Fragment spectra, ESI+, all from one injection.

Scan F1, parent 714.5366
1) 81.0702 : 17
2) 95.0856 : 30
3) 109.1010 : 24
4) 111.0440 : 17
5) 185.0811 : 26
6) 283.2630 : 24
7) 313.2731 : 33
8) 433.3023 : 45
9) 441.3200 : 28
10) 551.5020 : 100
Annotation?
Low-mass fragments fit 111.0440 C6H7O2+, 109.1010 C8H13+, 95.0856 C7H11+, 81.0702 C6H9+. No formula scored well. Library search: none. Eluted at 11.4 min.

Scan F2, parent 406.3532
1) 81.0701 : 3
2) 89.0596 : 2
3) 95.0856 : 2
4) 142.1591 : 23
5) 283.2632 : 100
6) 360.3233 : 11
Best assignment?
Composition C22H48NO5+; not identified further. Some main peaks are unassigned, so the spectrum may be mixed. Eluted at 11.5 min.

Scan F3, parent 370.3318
1) 81.0701 : 12 = C6H9+
2) 86.0602 : 20 = C4H8NO+
3) 86.0965 : 90 = C5H12N+
4) 87.0442 : 13 = C4H7O2+
5) 97.0648 : 11 = C6H9O+
6) 111.1169 : 25 = C8H15+
7) 132.1019 : 58 = C6H14NO2+
8) 135.1168 : 29 = C10H15+
9) 153.1273 : 54 = C10H17O+
10) 170.1538 : 100 = C10H20NO+
What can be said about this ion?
Tentatively Leu-C16:0, CCCCCCCCCCCCCCCC(=O)NC(CC(C)C)C(=O)O or a related isomer (C22H43NO3, [M+H]+). Eluted at 11.4 min.
Possible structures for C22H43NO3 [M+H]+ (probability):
- Leu-C16:0, CCCCCCCCCCCCCCCC(=O)NC(CC(C)C)C(=O)O 6%
- N-Palmitoyl isoleucine, CCCCCCCCCCCCCCCC(=O)NC(C(=O)O)C(C)CC 4%
- [(3R)-1-amino-1-oxodecan-3-yl] dodecanoate, CCCCCCCCCCCC(=O)OC(CCCCCCC)CC(N)=O 4%
- not listed 86%

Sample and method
Mass spectrometer: Q Exactive
Run type: blank
Method: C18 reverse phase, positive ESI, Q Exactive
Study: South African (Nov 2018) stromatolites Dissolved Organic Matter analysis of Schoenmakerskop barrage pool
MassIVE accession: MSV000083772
